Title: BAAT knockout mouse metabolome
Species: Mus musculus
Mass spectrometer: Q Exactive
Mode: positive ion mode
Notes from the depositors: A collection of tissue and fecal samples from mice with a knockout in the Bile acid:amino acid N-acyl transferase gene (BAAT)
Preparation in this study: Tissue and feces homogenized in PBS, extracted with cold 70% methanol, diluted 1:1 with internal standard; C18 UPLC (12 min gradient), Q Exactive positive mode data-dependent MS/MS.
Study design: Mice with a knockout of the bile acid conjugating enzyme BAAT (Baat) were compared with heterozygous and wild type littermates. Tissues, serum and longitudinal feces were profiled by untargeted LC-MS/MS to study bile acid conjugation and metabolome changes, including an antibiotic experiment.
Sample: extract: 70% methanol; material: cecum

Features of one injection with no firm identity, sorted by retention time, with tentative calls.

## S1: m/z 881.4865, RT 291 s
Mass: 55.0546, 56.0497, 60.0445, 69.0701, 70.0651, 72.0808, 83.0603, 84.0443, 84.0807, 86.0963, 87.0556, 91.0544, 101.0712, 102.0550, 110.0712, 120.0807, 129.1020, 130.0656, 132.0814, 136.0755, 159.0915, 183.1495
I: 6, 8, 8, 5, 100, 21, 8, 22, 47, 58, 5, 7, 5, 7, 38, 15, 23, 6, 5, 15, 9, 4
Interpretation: Small ions: 159.0915 C10H11N2+, 136.0755 C8H10NO+, 130.0656 C9H8N+, 129.1020 C6H13N2O+, 120.0807 C8H10N+, 110.0712 C5H8N3+, 102.0550 C4H8NO2+, 101.0712 C4H9N2O+, 91.0544 C7H7+, 86.0963 C5H12N+, 84.0807 C5H10N+, 84.0443 C4H6NO+, 83.0603 C4H7N2+, 72.0808 C4H10N+, 70.0651 C4H8N+, 60.0445 C2H6NO+, 56.0497 C3H6N+, 55.0546 C4H7+. Commonly read as 110.0712 (histidine immonium), 86.0963 (leucine or isoleucine immonium), 84.0807 (lysine or pipecolate immonium), though other structures fit.

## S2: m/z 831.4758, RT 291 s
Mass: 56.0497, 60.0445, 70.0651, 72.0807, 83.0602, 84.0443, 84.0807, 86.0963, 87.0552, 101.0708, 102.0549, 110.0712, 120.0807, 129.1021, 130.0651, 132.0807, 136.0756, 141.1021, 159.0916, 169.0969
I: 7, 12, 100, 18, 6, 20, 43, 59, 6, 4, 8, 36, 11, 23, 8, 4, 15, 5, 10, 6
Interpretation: Small ions: 169.0969 C8H13N2O2+, 159.0916 C10H11N2+, 136.0756 C8H10NO+, 130.0651 C9H8N+, 129.1021 C6H13N2O+, 120.0807 C8H10N+, 110.0712 C5H8N3+, 102.0549 C4H8NO2+, 87.0552 C3H7N2O+, 86.0963 C5H12N+, 84.0807 C5H10N+, 84.0443 C4H6NO+, 83.0602 C4H7N2+, 72.0807 C4H10N+, 70.0651 C4H8N+, 60.0445 C2H6NO+, 56.0497 C3H6N+. Commonly read as 136.0756 (tyrosine immonium), 110.0712 (histidine immonium), 86.0963 (leucine or isoleucine immonium), though other structures fit.

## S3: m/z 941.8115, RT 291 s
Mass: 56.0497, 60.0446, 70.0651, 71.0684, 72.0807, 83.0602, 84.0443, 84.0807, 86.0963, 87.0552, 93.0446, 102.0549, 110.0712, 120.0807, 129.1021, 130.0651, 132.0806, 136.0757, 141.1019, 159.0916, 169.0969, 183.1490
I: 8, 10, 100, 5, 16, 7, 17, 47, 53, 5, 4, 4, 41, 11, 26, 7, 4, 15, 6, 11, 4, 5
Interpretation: Small ions: 159.0916 C10H11N2+, 141.1019 C7H13N2O+, 136.0757 C8H10NO+, 130.0651 C9H8N+, 129.1021 C6H13N2O+, 120.0807 C8H10N+, 110.0712 C5H8N3+, 86.0963 C5H12N+, 84.0807 C5H10N+, 84.0443 C4H6NO+, 83.0602 C4H7N2+, 72.0807 C4H10N+, 70.0651 C4H8N+, 60.0446 C2H6NO+, 56.0497 C3H6N+. Commonly read as 136.0757 (tyrosine immonium), 110.0712 (histidine immonium), 86.0963 (leucine or isoleucine immonium), though other structures fit.

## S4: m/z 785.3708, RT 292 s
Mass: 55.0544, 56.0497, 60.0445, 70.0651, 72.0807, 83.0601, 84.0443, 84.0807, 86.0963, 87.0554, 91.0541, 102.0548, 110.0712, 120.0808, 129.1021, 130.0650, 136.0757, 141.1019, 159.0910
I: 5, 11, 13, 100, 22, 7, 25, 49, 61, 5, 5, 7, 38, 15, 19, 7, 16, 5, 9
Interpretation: Small ions: 159.0910 C10H11N2+, 136.0757 C8H10NO+, 130.0650 C9H8N+, 129.1021 C6H13N2O+, 120.0808 C8H10N+, 110.0712 C5H8N3+, 102.0548 C4H8NO2+, 91.0541 C7H7+, 87.0554 C3H7N2O+, 86.0963 C5H12N+, 84.0807 C5H10N+, 84.0443 C4H6NO+, 83.0601 C4H7N2+, 72.0807 C4H10N+, 70.0651 C4H8N+, 60.0445 C2H6NO+, 56.0497 C3H6N+. Commonly read as 136.0757 (tyrosine immonium), 120.0808 (phenylalanine immonium), 110.0712 (histidine immonium), though other structures fit.

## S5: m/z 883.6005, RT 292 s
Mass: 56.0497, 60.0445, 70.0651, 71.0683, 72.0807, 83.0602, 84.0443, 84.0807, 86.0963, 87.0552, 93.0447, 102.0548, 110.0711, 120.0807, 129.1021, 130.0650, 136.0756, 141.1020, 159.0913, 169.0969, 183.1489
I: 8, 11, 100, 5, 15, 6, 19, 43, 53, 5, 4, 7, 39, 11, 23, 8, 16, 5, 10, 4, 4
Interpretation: Small ions: 159.0913 C10H11N2+, 141.1020 C7H13N2O+, 136.0756 C8H10NO+, 130.0650 C9H8N+, 129.1021 C6H13N2O+, 120.0807 C8H10N+, 110.0711 C5H8N3+, 102.0548 C4H8NO2+, 87.0552 C3H7N2O+, 86.0963 C5H12N+, 84.0807 C5H10N+, 84.0443 C4H6NO+, 83.0602 C4H7N2+, 72.0807 C4H10N+, 70.0651 C4H8N+, 60.0445 C2H6NO+, 56.0497 C3H6N+. Commonly read as 136.0756 (tyrosine immonium), 110.0711 (histidine immonium), 86.0963 (leucine or isoleucine immonium), though other structures fit.

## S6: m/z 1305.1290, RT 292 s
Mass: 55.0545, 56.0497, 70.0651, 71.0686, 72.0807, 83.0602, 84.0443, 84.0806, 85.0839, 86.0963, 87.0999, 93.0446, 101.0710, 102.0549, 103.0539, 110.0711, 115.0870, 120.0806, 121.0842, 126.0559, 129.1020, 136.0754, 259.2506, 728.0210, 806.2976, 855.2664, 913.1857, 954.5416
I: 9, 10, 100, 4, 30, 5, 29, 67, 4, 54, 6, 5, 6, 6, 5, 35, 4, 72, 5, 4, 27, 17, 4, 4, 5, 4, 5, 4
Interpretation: Small ions: 136.0754 C8H10NO+, 129.1020 C6H13N2O+, 120.0806 C8H10N+, 110.0711 C5H8N3+, 102.0549 C4H8NO2+, 101.0710 C4H9N2O+, 86.0963 C5H12N+, 84.0806 C5H10N+, 84.0443 C4H6NO+, 83.0602 C4H7N2+, 72.0807 C4H10N+, 70.0651 C4H8N+, 56.0497 C3H6N+, 55.0545 C4H7+. Commonly read as 136.0754 (tyrosine immonium), 120.0806 (phenylalanine immonium), 110.0711 (histidine immonium), though other structures fit.

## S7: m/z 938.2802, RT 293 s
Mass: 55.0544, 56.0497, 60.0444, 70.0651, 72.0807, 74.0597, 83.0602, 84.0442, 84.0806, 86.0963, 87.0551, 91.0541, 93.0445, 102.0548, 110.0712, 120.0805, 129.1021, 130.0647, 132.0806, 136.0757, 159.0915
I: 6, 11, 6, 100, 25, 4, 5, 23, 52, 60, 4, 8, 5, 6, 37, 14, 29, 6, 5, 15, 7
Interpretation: Small ions: 159.0915 C10H11N2+, 136.0757 C8H10NO+, 130.0647 C9H8N+, 129.1021 C6H13N2O+, 120.0805 C8H10N+, 110.0712 C5H8N3+, 102.0548 C4H8NO2+, 91.0541 C7H7+, 86.0963 C5H12N+, 84.0806 C5H10N+, 84.0442 C4H6NO+, 72.0807 C4H10N+, 70.0651 C4H8N+, 60.0444 C2H6NO+, 56.0497 C3H6N+, 55.0544 C4H7+. Commonly read as 110.0712 (histidine immonium), 86.0963 (leucine or isoleucine immonium), 84.0806 (lysine or pipecolate immonium), though other structures fit.

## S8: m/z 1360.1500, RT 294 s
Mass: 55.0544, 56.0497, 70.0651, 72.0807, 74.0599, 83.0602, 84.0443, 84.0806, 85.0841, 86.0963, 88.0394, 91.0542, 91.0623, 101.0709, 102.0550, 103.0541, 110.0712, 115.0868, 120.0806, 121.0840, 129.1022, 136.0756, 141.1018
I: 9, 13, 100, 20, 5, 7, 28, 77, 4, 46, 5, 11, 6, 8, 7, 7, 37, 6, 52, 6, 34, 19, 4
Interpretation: Small ions: 136.0756 C8H10NO+, 129.1022 C6H13N2O+, 120.0806 C8H10N+, 115.0868 C5H11N2O+, 110.0712 C5H8N3+, 103.0541 C8H7+, 102.0550 C4H8NO2+, 101.0709 C4H9N2O+, 91.0542 C7H7+, 86.0963 C5H12N+, 84.0806 C5H10N+, 84.0443 C4H6NO+, 83.0602 C4H7N2+, 72.0807 C4H10N+, 70.0651 C4H8N+, 56.0497 C3H6N+, 55.0544 C4H7+. Commonly read as 136.0756 (tyrosine immonium), 120.0806 (phenylalanine immonium), 110.0712 (histidine immonium), though other structures fit.

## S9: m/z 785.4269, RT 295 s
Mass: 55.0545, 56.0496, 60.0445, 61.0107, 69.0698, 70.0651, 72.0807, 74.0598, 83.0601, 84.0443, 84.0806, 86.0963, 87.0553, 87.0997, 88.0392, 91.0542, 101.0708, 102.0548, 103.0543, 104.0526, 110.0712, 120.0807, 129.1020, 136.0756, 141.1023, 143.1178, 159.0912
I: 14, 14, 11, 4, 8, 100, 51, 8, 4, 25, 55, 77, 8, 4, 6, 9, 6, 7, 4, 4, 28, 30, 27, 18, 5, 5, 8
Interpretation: Small ions: 159.0912 C10H11N2+, 143.1178 C7H15N2O+, 136.0756 C8H10NO+, 129.1020 C6H13N2O+, 120.0807 C8H10N+, 110.0712 C5H8N3+, 102.0548 C4H8NO2+, 101.0708 C4H9N2O+, 91.0542 C7H7+, 88.0392 C3H6NO2+, 87.0553 C3H7N2O+, 86.0963 C5H12N+, 84.0806 C5H10N+, 84.0443 C4H6NO+, 74.0598 C3H8NO+, 72.0807 C4H10N+, 70.0651 C4H8N+, 69.0698 C5H9+, 60.0445 C2H6NO+, 56.0496 C3H6N+, 55.0545 C4H7+. Commonly read as 136.0756 (tyrosine immonium), 120.0807 (phenylalanine immonium), 110.0712 (histidine immonium), though other structures fit.

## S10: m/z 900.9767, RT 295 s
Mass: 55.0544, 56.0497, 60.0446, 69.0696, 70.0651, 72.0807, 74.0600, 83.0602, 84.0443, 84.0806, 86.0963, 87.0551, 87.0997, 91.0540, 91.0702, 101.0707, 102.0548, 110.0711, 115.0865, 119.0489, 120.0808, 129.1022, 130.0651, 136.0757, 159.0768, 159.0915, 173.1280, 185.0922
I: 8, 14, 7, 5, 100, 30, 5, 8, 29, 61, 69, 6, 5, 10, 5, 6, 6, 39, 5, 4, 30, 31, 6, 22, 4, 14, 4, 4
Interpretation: Small ions: 159.0915 C10H11N2+, 136.0757 C8H10NO+, 130.0651 C9H8N+, 129.1022 C6H13N2O+, 120.0808 C8H10N+, 115.0865 C5H11N2O+, 110.0711 C5H8N3+, 102.0548 C4H8NO2+, 101.0707 C4H9N2O+, 91.0540 C7H7+, 87.0551 C3H7N2O+, 86.0963 C5H12N+, 84.0806 C5H10N+, 84.0443 C4H6NO+, 83.0602 C4H7N2+, 72.0807 C4H10N+, 70.0651 C4H8N+, 60.0446 C2H6NO+, 56.0497 C3H6N+, 55.0544 C4H7+. Commonly read as 136.0757 (tyrosine immonium), 120.0808 (phenylalanine immonium), 110.0711 (histidine immonium), though other structures fit.

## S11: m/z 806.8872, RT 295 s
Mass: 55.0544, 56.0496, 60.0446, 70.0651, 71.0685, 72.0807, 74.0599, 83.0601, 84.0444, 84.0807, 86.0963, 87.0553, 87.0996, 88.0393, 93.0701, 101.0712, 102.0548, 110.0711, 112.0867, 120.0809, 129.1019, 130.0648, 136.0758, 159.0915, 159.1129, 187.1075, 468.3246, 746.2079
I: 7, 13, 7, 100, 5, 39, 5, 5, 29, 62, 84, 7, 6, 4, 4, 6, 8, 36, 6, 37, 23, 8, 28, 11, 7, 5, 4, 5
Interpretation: Small ions: 159.1129 C7H15N2O2+, 159.0915 C10H11N2+, 136.0758 C8H10NO+, 130.0648 C9H8N+, 129.1019 C6H13N2O+, 120.0809 C8H10N+, 112.0867 C5H10N3+, 110.0711 C5H8N3+, 102.0548 C4H8NO2+, 101.0712 C4H9N2O+, 87.0553 C3H7N2O+, 86.0963 C5H12N+, 84.0807 C5H10N+, 84.0444 C4H6NO+, 83.0601 C4H7N2+, 74.0599 C3H8NO+, 72.0807 C4H10N+, 70.0651 C4H8N+, 60.0446 C2H6NO+, 56.0496 C3H6N+, 55.0544 C4H7+. Commonly read as 136.0758 (tyrosine immonium), 120.0809 (phenylalanine immonium), 110.0711 (histidine immonium), though other structures fit.

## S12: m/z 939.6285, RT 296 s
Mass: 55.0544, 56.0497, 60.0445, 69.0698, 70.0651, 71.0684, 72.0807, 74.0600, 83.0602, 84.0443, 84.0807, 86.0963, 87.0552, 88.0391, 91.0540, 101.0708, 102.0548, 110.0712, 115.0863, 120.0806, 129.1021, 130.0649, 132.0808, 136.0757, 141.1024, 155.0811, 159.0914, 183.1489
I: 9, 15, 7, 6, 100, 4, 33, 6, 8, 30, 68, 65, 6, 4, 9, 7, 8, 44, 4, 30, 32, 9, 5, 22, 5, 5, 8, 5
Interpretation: Small ions: 159.0914 C10H11N2+, 136.0757 C8H10NO+, 132.0808 C9H10N+, 130.0649 C9H8N+, 129.1021 C6H13N2O+, 120.0806 C8H10N+, 110.0712 C5H8N3+, 102.0548 C4H8NO2+, 101.0708 C4H9N2O+, 91.0540 C7H7+, 87.0552 C3H7N2O+, 86.0963 C5H12N+, 84.0807 C5H10N+, 84.0443 C4H6NO+, 83.0602 C4H7N2+, 74.0600 C3H8NO+, 72.0807 C4H10N+, 70.0651 C4H8N+, 69.0698 C5H9+, 60.0445 C2H6NO+, 56.0497 C3H6N+, 55.0544 C4H7+. Commonly read as 136.0757 (tyrosine immonium), 120.0806 (phenylalanine immonium), 110.0712 (histidine immonium), though other structures fit.

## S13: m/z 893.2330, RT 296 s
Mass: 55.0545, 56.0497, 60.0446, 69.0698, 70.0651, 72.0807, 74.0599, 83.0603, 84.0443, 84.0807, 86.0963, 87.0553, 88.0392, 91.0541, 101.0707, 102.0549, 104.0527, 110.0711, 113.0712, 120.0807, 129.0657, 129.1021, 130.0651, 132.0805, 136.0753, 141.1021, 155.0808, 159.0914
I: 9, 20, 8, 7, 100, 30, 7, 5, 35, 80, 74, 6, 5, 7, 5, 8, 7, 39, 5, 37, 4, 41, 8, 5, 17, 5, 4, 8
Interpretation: Small ions: 159.0914 C10H11N2+, 130.0651 C9H8N+, 129.1021 C6H13N2O+, 120.0807 C8H10N+, 110.0711 C5H8N3+, 102.0549 C4H8NO2+, 101.0707 C4H9N2O+, 91.0541 C7H7+, 87.0553 C3H7N2O+, 86.0963 C5H12N+, 84.0807 C5H10N+, 84.0443 C4H6NO+, 74.0599 C3H8NO+, 72.0807 C4H10N+, 70.0651 C4H8N+, 69.0698 C5H9+, 60.0446 C2H6NO+, 56.0497 C3H6N+, 55.0545 C4H7+. Commonly read as 120.0807 (phenylalanine immonium), 110.0711 (histidine immonium), 86.0963 (leucine or isoleucine immonium), though other structures fit.

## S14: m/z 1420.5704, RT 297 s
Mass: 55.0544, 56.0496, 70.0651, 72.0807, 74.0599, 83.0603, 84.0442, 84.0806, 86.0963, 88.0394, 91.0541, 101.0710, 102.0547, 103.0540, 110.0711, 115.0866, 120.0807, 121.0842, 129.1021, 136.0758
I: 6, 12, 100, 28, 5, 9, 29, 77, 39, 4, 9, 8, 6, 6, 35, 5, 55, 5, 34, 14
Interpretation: Small ions: 136.0758 C8H10NO+, 129.1021 C6H13N2O+, 120.0807 C8H10N+, 115.0866 C5H11N2O+, 110.0711 C5H8N3+, 103.0540 C8H7+, 102.0547 C4H8NO2+, 101.0710 C4H9N2O+, 91.0541 C7H7+, 86.0963 C5H12N+, 84.0806 C5H10N+, 84.0442 C4H6NO+, 83.0603 C4H7N2+, 74.0599 C3H8NO+, 72.0807 C4H10N+, 70.0651 C4H8N+, 56.0496 C3H6N+, 55.0544 C4H7+. Commonly read as 120.0807 (phenylalanine immonium), 110.0711 (histidine immonium), 86.0963 (leucine or isoleucine immonium), though other structures fit.

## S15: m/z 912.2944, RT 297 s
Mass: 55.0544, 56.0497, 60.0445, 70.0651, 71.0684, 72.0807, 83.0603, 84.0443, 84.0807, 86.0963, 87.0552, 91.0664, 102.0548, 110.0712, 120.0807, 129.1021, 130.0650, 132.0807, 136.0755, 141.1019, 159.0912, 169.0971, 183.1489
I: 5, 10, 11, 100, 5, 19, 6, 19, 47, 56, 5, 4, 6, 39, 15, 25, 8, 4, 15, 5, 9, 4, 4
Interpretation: Small ions: 159.0912 C10H11N2+, 136.0755 C8H10NO+, 130.0650 C9H8N+, 129.1021 C6H13N2O+, 120.0807 C8H10N+, 110.0712 C5H8N3+, 102.0548 C4H8NO2+, 87.0552 C3H7N2O+, 86.0963 C5H12N+, 84.0807 C5H10N+, 84.0443 C4H6NO+, 83.0603 C4H7N2+, 72.0807 C4H10N+, 70.0651 C4H8N+, 60.0445 C2H6NO+, 56.0497 C3H6N+. Commonly read as 110.0712 (histidine immonium), 86.0963 (leucine or isoleucine immonium), 84.0807 (lysine or pipecolate immonium), though other structures fit.

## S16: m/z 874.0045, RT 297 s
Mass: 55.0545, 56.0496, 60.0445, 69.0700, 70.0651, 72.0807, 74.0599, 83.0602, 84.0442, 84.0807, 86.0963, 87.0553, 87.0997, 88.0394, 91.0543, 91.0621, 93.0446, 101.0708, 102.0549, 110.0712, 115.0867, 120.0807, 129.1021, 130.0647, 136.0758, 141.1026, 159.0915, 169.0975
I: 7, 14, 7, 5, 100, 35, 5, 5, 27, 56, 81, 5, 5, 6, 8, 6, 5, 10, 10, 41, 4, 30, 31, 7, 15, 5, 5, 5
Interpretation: Small ions: 159.0915 C10H11N2+, 136.0758 C8H10NO+, 130.0647 C9H8N+, 129.1021 C6H13N2O+, 120.0807 C8H10N+, 110.0712 C5H8N3+, 102.0549 C4H8NO2+, 101.0708 C4H9N2O+, 93.0446 C5H5N2+, 91.0543 C7H7+, 88.0394 C3H6NO2+, 87.0553 C3H7N2O+, 86.0963 C5H12N+, 84.0807 C5H10N+, 84.0442 C4H6NO+, 72.0807 C4H10N+, 70.0651 C4H8N+, 69.0700 C5H9+, 60.0445 C2H6NO+, 56.0496 C3H6N+, 55.0545 C4H7+. Commonly read as 136.0758 (tyrosine immonium), 120.0807 (phenylalanine immonium), 110.0712 (histidine immonium), though other structures fit.

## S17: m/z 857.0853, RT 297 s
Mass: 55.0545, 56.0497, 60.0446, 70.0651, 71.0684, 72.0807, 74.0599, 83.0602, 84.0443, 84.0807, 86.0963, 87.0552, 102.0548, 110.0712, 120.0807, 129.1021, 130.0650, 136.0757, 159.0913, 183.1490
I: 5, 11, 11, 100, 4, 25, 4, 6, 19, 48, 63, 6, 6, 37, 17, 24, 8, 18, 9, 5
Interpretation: Small ions: 159.0913 C10H11N2+, 136.0757 C8H10NO+, 130.0650 C9H8N+, 129.1021 C6H13N2O+, 120.0807 C8H10N+, 110.0712 C5H8N3+, 102.0548 C4H8NO2+, 87.0552 C3H7N2O+, 86.0963 C5H12N+, 84.0807 C5H10N+, 84.0443 C4H6NO+, 83.0602 C4H7N2+, 72.0807 C4H10N+, 70.0651 C4H8N+, 60.0446 C2H6NO+, 56.0497 C3H6N+. Commonly read as 136.0757 (tyrosine immonium), 120.0807 (phenylalanine immonium), 110.0712 (histidine immonium), though other structures fit.

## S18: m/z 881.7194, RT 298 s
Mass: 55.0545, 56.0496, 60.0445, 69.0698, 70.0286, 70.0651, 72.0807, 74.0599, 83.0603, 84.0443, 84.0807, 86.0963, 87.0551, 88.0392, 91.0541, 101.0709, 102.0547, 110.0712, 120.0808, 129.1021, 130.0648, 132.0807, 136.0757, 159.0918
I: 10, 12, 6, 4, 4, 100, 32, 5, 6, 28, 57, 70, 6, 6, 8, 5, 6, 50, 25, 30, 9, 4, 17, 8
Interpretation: Small ions: 159.0918 C10H11N2+, 136.0757 C8H10NO+, 130.0648 C9H8N+, 129.1021 C6H13N2O+, 120.0808 C8H10N+, 110.0712 C5H8N3+, 102.0547 C4H8NO2+, 101.0709 C4H9N2O+, 91.0541 C7H7+, 88.0392 C3H6NO2+, 87.0551 C3H7N2O+, 86.0963 C5H12N+, 84.0807 C5H10N+, 84.0443 C4H6NO+, 83.0603 C4H7N2+, 74.0599 C3H8NO+, 72.0807 C4H10N+, 70.0651 C4H8N+, 60.0445 C2H6NO+, 56.0496 C3H6N+, 55.0545 C4H7+. Commonly read as 136.0757 (tyrosine immonium), 120.0808 (phenylalanine immonium), 110.0712 (histidine immonium), though other structures fit.

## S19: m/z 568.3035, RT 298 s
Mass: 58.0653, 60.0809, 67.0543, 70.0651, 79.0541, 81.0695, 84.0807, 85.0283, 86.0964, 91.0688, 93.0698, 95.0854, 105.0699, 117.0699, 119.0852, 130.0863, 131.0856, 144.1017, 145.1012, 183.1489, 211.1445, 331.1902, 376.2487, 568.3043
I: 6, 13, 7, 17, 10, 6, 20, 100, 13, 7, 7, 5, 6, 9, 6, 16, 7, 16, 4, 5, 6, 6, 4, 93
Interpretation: Small ions: 144.1017 C7H14NO2+, 131.0856 C10H11+, 130.0863 C6H12NO2+, 119.0852 C9H11+, 117.0699 C9H9+, 105.0699 C8H9+, 93.0698 C7H9+, 86.0964 C5H12N+, 85.0283 C4H5O2+, 84.0807 C5H10N+, 81.0695 C6H9+, 79.0541 C6H7+, 70.0651 C4H8N+, 67.0543 C5H7+, 60.0809 C3H10N+, 58.0653 C3H8N+. Commonly read as 85.0283 (the acylcarnitine marker), 84.0807 (lysine or pipecolate immonium), 70.0651 (proline immonium), though other structures fit. Ranked ion formulas (unconfirmed): C28H46N3O7S+, score 0.34; C36H42NO5+, score 0.12.
